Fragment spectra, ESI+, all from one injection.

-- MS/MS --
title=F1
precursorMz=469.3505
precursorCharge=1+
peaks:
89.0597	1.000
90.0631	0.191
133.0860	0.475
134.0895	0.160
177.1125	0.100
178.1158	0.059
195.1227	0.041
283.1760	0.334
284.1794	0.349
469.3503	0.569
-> Ion formula probably C25H50NaO6+. tR 694 s.
Peak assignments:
  195.1227: C8H19O5+
  469.3503: C25H50NaO6+ precursor

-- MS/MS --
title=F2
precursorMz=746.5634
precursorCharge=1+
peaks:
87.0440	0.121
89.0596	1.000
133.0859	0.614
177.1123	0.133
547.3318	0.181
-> Ion formula probably C37H80NO13+. Likely class: Organooxygen compounds. tR 694 s.
Peak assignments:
  87.0440: C4H7O2+
  89.0596: C4H9O2+
  177.1123: C8H17O4+
  547.3318: C24H51O13+
Chance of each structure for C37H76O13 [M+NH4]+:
  CCCCCCCCCCCCCOCCOCCOCCOCCOCCOCCOCCOCCOCCOCCOCCOCCO, p=0.16
  CCCCCCCCCCCC(C)OCCOCCOCCOCCOCCOCCOCCOCCOCCOCCOCCOCCO (in silico), p=0.06
  none of these, p=0.78

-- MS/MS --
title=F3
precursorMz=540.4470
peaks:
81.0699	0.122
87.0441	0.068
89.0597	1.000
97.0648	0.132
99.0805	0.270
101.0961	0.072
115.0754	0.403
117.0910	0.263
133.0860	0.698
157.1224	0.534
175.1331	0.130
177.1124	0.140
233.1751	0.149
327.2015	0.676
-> Ion formula probably C28H62NO8+. A better scan would help confirm this. tR 696 s.
Peak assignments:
  81.0699: C6H9+
  87.0441: C4H7O2+
  97.0648: C6H9O+
  99.0805: C6H11O+
  101.0961: C6H13O+
  115.0754: C6H11O2+
  117.0910: C6H13O2+
  157.1224: C9H17O2+
  175.1331: C9H19O3+
  233.1751: C12H25O4+
  327.2015: C14H31O8+
Chance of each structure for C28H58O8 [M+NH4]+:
  CCCCCCCCCCCCCCOCCOCCOCCOCCOCCOCCOCCO, p=0.31
  none of these, p=0.69

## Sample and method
Organism or sample type: Burkholderia
Instrument: Orbitrap ID-X
Preparation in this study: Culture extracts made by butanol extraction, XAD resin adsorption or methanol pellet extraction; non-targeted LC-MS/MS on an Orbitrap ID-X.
Sample: method: Orbitrap ID-X LC-MS/MS; extract: XAD resin
Study: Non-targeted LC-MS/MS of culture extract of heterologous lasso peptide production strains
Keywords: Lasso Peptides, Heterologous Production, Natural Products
